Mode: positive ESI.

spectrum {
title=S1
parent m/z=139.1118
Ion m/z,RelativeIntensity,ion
69.034,1.00,C4H5O+
79.055,0.16,C6H7+
86.038,0.14,
94.930,0.17,
122.039,0.13,
124.129,0.18,
128.163,0.14,
139.112,0.85,C9H15O+ precursor
}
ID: [M+H]+ of C9H14O; best candidate, uncertain: Isophorone, CC1=CC(=O)CC(C)(C)C1. Estimated probability 0.61. Observed at 893 s. Energy setting: 35.
Structure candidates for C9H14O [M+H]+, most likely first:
Isophorone, CC1=CC(=O)CC(C)(C)C1 (0.61)
Nona-2,5-dien-4-one, CC=CC(=O)C=CCCC (0.05)
1-but-1-en-3-ynoxypentane, C#CC=COCCCCC (0.03)
other (0.31)

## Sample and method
Organism or sample type: Vibrio cholerae
Acquired on: Thermo Fusion Orbitrap
Study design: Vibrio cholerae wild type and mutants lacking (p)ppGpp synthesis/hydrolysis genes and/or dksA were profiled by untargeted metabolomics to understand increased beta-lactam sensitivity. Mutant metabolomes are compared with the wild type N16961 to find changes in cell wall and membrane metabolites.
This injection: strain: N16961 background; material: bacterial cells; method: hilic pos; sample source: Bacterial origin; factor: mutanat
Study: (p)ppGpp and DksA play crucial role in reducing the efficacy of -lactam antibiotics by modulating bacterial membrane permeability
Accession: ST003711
